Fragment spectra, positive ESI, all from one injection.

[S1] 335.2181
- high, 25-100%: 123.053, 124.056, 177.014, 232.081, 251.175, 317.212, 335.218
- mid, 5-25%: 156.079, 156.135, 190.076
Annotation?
Not annotated. It comes off at 0.8 min.

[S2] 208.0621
- high, 25-100%: 162.054 [C9H8NO2+ (loss of CH2O2)], 190.049 [C10H8NO3+ (loss of H2O)]
- mid, 5-25%: 84.081, 145.059, 148.005, 151.118, 160.088, 161.098, 163.060, 174.980
Identity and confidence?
Likely formula C10H9NO4 ([M+H]+, ion C10H10NO4+). This scan alone may not settle the call. It comes off at 0.8 min.
Structure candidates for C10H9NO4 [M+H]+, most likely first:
2-(6-hydroxy-2-oxo-1,3-dihydroindol-3-yl)acetic acid, O=C(O)CC1C(=O)Nc2cc(O)ccc21 (0.12)
2-(5-hydroxy-2-oxo-1,3-dihydroindol-3-yl)acetic acid, O=C(O)CC1C(=O)Nc2ccc(O)cc21 (in silico) (0.05)
not listed (0.83)

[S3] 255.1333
- high, 25-100%: 96.083, 148.112 [C10H14N+], 175.122 [C11H15N2+ (loss of CH4O4)], 219.114, 237.123 [C12H17N2O3+ (loss of H2O)]
- mid, 5-25%: 149.054 [C4H9N2O4+], 149.113, 158.087, 176.121, 220.115
Which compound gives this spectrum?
Tentatively pyrraline, NC(CCCCn1c(C=O)ccc1CO)C(=O)O or a related isomer (C12H18N2O4, [M+H]+). It comes off at 0.8 min.
Structure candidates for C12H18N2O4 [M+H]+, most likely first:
pyrraline, NC(CCCCn1c(C=O)ccc1CO)C(=O)O (0.43)
not listed (0.57)

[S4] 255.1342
- high, 25-100%: 148.112 [C10H14N+], 175.123 [C11H15N2+ (loss of CH4O4)], 237.124 [C12H17N2O3+ (loss of H2O)]
- mid, 5-25%: 84.080 [C5H10N+], 96.081 [C6H10N+], 158.095 [C11H12N+ (loss of CH7NO4)], 176.108 [C11H14NO+ (loss of CH5NO3)], 176.124, 219.114, 238.126
Identity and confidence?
[M+H]+ of C12H18N2O4; best candidate, uncertain: pyrraline, NC(CCCCn1c(C=O)ccc1CO)C(=O)O. Class: Carboxylic acids and derivatives. It comes off at 0.8 min.
Structure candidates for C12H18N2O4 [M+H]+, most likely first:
pyrraline, NC(CCCCn1c(C=O)ccc1CO)C(=O)O (0.67)
NC(CCCCc1cc(CO)[nH]c1C=O)C(=O)O (0.04)
not listed (0.29)

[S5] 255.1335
- high, 25-100%: 148.112 [C10H14N+], 175.123 [C11H15N2+ (loss of CH4O4)]
- mid, 5-25%: 84.081 [C5H10N+], 112.050, 158.096 [C11H12N+ (loss of CH7NO4)], 176.106 [C11H14NO+ (loss of CH5NO3)], 176.126, 219.113 [C12H15N2O2+ (loss of 2 H2O)], 237.125, 255.132 [C12H19N2O4+ precursor]
What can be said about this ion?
[M+H]+ of C12H18N2O4; best candidate, uncertain: pyrraline, NC(CCCCn1c(C=O)ccc1CO)C(=O)O. Class: Carboxylic acids and derivatives. It comes off at 0.8 min.
Structure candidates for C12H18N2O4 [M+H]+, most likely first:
pyrraline, NC(CCCCn1c(C=O)ccc1CO)C(=O)O (0.68)
NC(CCCCc1cc(CO)[nH]c1C=O)C(=O)O (0.04)
not listed (0.28)

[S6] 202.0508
- high, 25-100%: 122.094 [C6H13NNa+ (loss of SO3)]
- mid, 5-25%: 119.966, 123.094, 140.107, 152.092, 157.099, 158.963, 185.060, 202.049 [C6H13NNaO3S+ precursor]
- low, 0-5%: 137.980
What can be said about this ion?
[M+Na]+ of C6H13NO3S, probably Cyclamate, O=S(=O)(O)NC1CCCCC1. Class: Organic sulfuric acids and derivatives. This scan alone may not settle the call. It comes off at 0.8 min.
Structure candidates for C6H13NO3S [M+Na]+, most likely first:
Cyclamate, O=S(=O)(O)NC1CCCCC1 (0.73)
not listed (0.27)

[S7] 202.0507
- high, 25-100%: 122.094 [C6H13NNa+ (loss of SO3)]
- mid, 5-25%: 119.970, 140.109, 162.983, 202.047
- low, 0-5%: 95.083, 113.120, 123.096, 155.104, 164.022
Which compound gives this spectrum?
[M+Na]+ of C6H13NO3S, probably Cyclamate, O=S(=O)(O)NC1CCCCC1. Class: Organic sulfuric acids and derivatives. This scan alone may not settle the call. It comes off at 0.9 min.
Structure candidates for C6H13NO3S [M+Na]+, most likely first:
Cyclamate, O=S(=O)(O)NC1CCCCC1 (0.73)
not listed (0.27)

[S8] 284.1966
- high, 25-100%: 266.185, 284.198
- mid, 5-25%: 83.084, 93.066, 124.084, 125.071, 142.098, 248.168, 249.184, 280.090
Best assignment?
Ion formula probably C14H26N3O3+. It comes off at 0.9 min.

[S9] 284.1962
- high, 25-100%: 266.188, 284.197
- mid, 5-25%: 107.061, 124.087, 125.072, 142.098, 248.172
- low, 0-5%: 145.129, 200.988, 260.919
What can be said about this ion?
Ion formula probably C14H26N3O3+. This scan alone may not settle the call. It comes off at 0.9 min.

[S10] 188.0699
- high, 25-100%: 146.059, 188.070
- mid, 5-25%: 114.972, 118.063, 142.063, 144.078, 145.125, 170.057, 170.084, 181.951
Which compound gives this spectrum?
Ion formula C11H10NO2+; adduct and structure open. It comes off at 1.0 min.

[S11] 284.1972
- high, 25-100%: 142.096 [C6H12N3O+], 248.174 [C14H22N3O+ (loss of 2 H2O)], 266.184 [C14H24N3O2+ (loss of H2O)], 284.198 [C14H26N3O3+ precursor]
- mid, 5-25%: 124.084, 254.003, 267.191, 279.087
- low, 0-5%: 88.077, 163.064
Annotation?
Likely formula C14H25N3O3 ([M+H]+, ion C14H26N3O3+). It comes off at 1.0 min.
Structure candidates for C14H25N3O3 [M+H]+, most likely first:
CCC(O)CCCCC(=O)NC(CO)Cc1cnc[nH]1 (in silico) (0.11)
not listed (0.89)

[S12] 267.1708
- high, 25-100%: 137.060 [C8H9O2+], 179.071 [C10H11O3+ (loss of C4H12N2)], 250.144 [C14H20NO3+ (loss of NH3)], 267.171 [C14H23N2O3+ precursor]
- mid, 5-25%: 121.065 [C8H9O+], 122.040, 166.061, 167.114, 214.939, 226.080
What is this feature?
Likely formula C14H22N2O3 ([M+H]+, ion C14H23N2O3+). It comes off at 1.0 min.
Structure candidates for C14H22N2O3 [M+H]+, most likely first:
COc1cc(CCC(=O)NCCCCN)ccc1O (0.14)
not listed (0.86)

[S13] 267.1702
- high, 25-100%: 137.059 [C8H9O2+], 250.142 [C14H20NO3+ (loss of NH3)], 267.171 [C14H23N2O3+ precursor]
- mid, 5-25%: 179.069 [C10H11O3+ (loss of C4H12N2)], 251.145
- low, 0-5%: 95.059 [C5H7N2+], 187.092, 216.917, 231.144, 235.901
Best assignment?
[M+H]+ of C14H22N2O3; best candidate, uncertain: COc1cc(CCC(=O)NCCCCN)ccc1O. Class: Phenols. It comes off at 1.0 min.
Structure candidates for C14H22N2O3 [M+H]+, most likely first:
COc1cc(CCC(=O)NCCCCN)ccc1O (0.67)
not listed (0.33)

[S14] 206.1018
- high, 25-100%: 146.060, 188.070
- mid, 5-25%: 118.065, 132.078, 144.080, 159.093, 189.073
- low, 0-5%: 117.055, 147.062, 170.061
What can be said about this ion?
Fragments with one fitting formula: 118.065 C8H8N+. It comes off at 1.0 min.

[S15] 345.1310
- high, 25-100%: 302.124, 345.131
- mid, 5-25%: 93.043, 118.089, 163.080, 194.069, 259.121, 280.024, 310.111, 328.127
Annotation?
Ion formula probably C19H21O6+. This scan alone may not settle the call. It comes off at 1.0 min.

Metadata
Organism: Homo sapiens
Instrument: impact
Clinical group: healthy
Extract: ethanol-water (9:1)
Material: feces
Method: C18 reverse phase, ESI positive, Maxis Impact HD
Time: day 18
Data set: Malawi Legume Study
